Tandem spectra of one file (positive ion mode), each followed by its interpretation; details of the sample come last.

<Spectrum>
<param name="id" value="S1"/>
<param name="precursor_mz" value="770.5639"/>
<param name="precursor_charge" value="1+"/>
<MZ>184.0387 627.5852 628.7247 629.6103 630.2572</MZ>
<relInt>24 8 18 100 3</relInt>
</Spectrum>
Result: Best ion formula, uncertain: C43H79NO8P+. What was isolated is the M+2 isotope of that ion. tR 21.2 min.

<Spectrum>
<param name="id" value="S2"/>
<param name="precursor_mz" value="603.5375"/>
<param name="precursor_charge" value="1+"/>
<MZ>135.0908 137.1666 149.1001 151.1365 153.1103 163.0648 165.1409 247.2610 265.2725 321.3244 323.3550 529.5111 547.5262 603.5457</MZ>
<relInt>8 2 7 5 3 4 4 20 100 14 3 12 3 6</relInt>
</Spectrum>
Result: Best ion formula, uncertain: C39H71O4+. This scan alone may not settle the call. Some main peaks are unassigned, so the spectrum may be mixed. tR 21.3 min.

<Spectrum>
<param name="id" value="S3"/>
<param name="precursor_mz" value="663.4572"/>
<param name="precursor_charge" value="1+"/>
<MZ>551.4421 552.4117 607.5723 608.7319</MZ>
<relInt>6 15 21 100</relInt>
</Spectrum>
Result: The ion is C42H64O4P+. This scan alone may not settle the call. Some main peaks are unassigned, so the spectrum may be mixed. tR 21.3 min.

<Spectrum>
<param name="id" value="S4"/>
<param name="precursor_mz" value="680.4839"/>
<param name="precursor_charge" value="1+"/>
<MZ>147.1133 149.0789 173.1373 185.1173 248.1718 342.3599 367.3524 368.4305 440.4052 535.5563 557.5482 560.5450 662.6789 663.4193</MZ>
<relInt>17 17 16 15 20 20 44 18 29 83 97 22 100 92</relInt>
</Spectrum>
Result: Best ion formula, uncertain: C42H67NO4P+. This ion alone may not settle the call. Some main peaks are unassigned, so the spectrum may be mixed. tR 21.4 min.

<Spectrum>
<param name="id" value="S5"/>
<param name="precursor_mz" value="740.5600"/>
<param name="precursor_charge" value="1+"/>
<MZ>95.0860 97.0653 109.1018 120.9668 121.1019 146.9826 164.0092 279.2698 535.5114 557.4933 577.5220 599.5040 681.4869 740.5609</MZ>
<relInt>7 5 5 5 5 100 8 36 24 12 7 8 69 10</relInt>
<annotation>"C7H11+" "C6H9O+" "C8H13+" "" "C9H13+" "C2H5NaO4P+" "C2H8NNaO4P+" "C19H35O+" "C35H67O3+" "C35H66NaO3+" "C37H69O4+" "" "C37H71NaO7P+ (C3H9N lost)" "C40H80NNaO7P+ (precursor)"</annotation>
</Spectrum>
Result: Likely formula C40H80NO7P ([M+Na]+, ion C40H80NNaO7P+). Class: Glycerophospholipids. Estimated probability 0.88. tR 21.4 min.

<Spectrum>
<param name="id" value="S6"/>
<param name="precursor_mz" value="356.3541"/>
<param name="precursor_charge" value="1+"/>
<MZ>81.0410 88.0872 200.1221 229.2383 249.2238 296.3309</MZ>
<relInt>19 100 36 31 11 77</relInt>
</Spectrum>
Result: Best ion formula, uncertain: C22H46NO2+. tR 21.4 min.

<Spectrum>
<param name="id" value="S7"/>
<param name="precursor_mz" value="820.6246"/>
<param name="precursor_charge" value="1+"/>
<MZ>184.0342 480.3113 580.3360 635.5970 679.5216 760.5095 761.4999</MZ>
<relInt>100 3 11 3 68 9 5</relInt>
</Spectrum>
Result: Best ion formula, uncertain: C48H87NO7P+. This scan alone may not settle the call. Some main peaks are unassigned, so the spectrum may be mixed. tR 21.4 min.

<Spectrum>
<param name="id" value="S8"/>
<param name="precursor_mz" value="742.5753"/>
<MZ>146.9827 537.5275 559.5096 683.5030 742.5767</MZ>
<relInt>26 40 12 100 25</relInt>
<annotation>"C2H5NaO4P+" "C35H69O3+" "C35H68NaO3+" "C37H73NaO7P+ (C3H9N lost)" "C40H82NNaO7P+ (precursor)"</annotation>
</Spectrum>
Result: Likely formula C40H82NO7P ([M+Na]+, ion C40H82NNaO7P+). Estimated probability 0.95. tR 21.6 min.

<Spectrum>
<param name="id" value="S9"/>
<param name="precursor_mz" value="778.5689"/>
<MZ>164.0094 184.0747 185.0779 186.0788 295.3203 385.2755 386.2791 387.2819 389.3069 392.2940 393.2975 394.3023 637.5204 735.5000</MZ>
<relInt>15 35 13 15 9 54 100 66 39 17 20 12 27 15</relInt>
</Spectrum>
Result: Best ion formula, uncertain: C45H79NO7P+. What was isolated is the M+2 isotope of that ion. tR 21.6 min.

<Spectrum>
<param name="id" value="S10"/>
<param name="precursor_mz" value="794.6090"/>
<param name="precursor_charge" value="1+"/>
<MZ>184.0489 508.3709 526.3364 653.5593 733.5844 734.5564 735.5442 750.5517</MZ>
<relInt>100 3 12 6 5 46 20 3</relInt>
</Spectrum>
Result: Best ion formula, uncertain: C46H85NO7P+. This scan alone may not settle the call. tR 21.7 min.

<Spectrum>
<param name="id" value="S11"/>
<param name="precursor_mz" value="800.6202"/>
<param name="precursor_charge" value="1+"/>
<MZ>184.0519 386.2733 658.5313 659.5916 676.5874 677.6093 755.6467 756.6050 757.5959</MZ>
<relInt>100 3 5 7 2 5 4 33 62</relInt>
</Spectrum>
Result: Best ion formula, uncertain: C45H87NO8P+. This scan alone may not settle the call. tR 21.8 min.

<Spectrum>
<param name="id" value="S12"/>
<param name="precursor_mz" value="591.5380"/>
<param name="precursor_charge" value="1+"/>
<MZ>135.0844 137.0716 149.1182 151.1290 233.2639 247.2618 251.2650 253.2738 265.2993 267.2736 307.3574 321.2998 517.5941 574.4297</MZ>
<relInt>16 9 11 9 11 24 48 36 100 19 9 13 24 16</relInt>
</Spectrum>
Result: Best ion formula, uncertain: C38H71O4+. Some main peaks are unassigned, so the spectrum may be mixed. tR 21.9 min.

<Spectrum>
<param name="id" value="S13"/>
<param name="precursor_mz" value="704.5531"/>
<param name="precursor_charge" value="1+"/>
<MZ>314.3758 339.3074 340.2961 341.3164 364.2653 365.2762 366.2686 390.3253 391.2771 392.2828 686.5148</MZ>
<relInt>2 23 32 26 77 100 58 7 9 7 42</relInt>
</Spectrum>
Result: The ion is C39H77NO7P+. What was isolated is the M+2 isotope of that ion. tR 21.9 min.

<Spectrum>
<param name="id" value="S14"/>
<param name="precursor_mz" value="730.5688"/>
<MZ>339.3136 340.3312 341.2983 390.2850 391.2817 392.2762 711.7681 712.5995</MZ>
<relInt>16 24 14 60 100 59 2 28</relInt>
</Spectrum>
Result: Best ion formula, uncertain: C41H79NO7P+. What was isolated is the M+2 isotope of that ion. tR 22.0 min.

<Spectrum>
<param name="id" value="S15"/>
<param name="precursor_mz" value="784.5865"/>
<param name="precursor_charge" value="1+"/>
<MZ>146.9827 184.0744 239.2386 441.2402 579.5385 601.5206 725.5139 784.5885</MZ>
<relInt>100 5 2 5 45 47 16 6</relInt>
<annotation>"C2H5NaO4P+" "" "" "C21H39NaO6P+" "C37H71O4+" "C37H70NaO4+" "C39H75NaO8P+ (C3H9N lost)" "C42H84NNaO8P+ (precursor)"</annotation>
</Spectrum>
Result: Best ion formula, uncertain: C42H84NNaO8P+. Estimated probability 0.63. tR 22.1 min.

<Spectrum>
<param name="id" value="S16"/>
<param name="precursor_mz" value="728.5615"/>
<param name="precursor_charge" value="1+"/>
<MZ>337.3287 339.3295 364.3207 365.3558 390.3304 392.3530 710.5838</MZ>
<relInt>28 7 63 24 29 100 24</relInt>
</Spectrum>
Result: Best ion formula, uncertain: C41H79NO7P+. This scan alone may not settle the call. tR 22.3 min.

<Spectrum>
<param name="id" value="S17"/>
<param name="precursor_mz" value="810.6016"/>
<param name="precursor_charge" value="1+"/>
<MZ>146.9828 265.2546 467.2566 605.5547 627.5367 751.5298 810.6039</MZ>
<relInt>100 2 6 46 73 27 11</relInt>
<annotation>"C2H5NaO4P+" "" "C23H41NaO6P+" "C39H73O4+" "" "C41H77NaO8P+ (C3H9N lost)" "C44H86NNaO8P+ (precursor)"</annotation>
</Spectrum>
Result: The ion is C44H86NNaO8P+. This scan alone may not settle the call. Estimated probability 0.92. tR 22.3 min.

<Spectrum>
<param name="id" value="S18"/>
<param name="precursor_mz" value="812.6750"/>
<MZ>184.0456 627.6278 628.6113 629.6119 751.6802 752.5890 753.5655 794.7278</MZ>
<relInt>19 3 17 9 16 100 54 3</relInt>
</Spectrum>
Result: Best ion formula, uncertain: C47H92N2O6P+. What was isolated is the M+1 isotope of that ion. tR 22.4 min.

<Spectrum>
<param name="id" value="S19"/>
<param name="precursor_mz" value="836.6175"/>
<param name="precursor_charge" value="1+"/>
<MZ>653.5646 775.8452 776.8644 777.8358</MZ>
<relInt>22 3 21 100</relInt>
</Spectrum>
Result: Best ion formula, uncertain: C46H88NNaO8P+. This scan alone may not settle the call. Some main peaks are unassigned, so the spectrum may be mixed. tR 22.4 min.

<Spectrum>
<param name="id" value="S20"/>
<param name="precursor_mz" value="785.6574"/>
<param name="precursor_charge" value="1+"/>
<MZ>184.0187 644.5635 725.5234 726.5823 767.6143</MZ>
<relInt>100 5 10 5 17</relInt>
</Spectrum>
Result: Best ion formula, uncertain: C45H90N2O6P+. tR 22.4 min.

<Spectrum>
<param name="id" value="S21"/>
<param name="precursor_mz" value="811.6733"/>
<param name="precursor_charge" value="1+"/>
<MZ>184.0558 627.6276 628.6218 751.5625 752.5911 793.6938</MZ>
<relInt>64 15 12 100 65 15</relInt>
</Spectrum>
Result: Best ion formula, uncertain: C47H92N2O6P+. This scan alone may not settle the call. Some main peaks are unassigned, so the spectrum may be mixed. tR 22.5 min.

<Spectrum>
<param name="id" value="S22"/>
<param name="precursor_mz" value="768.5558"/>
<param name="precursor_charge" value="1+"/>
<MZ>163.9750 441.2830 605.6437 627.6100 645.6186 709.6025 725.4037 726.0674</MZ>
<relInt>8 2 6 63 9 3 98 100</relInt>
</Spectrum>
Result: The ion is C41H80NNaO8P+. This scan alone may not settle the call. Some main peaks are unassigned, so the spectrum may be mixed. tR 22.5 min.

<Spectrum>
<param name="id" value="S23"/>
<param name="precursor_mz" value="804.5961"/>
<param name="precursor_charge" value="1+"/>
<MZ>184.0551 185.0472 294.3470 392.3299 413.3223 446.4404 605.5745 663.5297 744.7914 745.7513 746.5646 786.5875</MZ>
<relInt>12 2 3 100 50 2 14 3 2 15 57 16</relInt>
<annotation>"" "" "" "C21H47NO3P+" "C31H41+" "" "" "" "" "" "C45H79O6P+•" ""</annotation>
</Spectrum>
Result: Best ion formula, uncertain: C47H83NO7P+. This scan alone may not settle the call. Estimated probability 0.75. tR 22.5 min.

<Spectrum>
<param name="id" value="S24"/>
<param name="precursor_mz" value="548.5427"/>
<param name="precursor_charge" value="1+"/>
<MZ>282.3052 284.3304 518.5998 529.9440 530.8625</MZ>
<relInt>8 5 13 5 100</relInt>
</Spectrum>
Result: The ion is C36H70NO2+. This scan alone may not settle the call. Some main peaks are unassigned, so the spectrum may be mixed. tR 22.6 min.

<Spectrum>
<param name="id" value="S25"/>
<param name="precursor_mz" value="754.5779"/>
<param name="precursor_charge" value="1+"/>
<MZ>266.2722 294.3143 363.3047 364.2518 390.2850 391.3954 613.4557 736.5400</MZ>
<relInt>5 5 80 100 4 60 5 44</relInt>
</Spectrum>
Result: The ion is C43H81NO7P+. This scan alone may not settle the call. tR 22.6 min.

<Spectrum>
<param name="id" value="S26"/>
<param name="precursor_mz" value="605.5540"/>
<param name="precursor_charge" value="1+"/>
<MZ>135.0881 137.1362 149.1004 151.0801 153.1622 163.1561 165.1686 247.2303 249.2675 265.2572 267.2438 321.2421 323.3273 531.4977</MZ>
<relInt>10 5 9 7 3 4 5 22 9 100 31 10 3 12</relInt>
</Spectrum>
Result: Best ion formula, uncertain: C39H73O4+. Some main peaks are unassigned, so the spectrum may be mixed. tR 22.6 min.

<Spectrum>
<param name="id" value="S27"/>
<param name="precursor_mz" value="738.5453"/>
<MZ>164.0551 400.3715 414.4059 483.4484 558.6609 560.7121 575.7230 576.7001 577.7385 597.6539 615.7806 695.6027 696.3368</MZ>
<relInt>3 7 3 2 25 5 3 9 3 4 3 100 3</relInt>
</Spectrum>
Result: The ion is C40H78NNaO7P+. This scan alone may not settle the call. Some main peaks are unassigned, so the spectrum may be mixed. tR 22.7 min.

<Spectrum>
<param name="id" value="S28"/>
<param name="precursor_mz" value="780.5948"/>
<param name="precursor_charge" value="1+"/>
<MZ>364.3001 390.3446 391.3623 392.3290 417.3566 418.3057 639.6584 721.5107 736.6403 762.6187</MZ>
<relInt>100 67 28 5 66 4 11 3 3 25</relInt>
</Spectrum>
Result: Best ion formula, uncertain: C45H83NO7P+. This scan alone may not settle the call. tR 22.7 min.

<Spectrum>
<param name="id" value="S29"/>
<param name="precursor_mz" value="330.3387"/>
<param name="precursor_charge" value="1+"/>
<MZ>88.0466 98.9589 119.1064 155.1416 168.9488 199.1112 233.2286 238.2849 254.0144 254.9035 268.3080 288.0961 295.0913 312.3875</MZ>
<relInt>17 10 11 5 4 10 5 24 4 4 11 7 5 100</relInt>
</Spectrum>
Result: Best ion formula, uncertain: C20H44NO2+. Some main peaks are unassigned, so the spectrum may be mixed. tR 22.7 min.

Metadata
Sample origin: Homo sapiens
Mass spectrometer: LTQ Orbitrap Velos
Treatment: viral protein orf9c plasmid
Strain: HEK293T
Material: cells
Time: 48 h
Data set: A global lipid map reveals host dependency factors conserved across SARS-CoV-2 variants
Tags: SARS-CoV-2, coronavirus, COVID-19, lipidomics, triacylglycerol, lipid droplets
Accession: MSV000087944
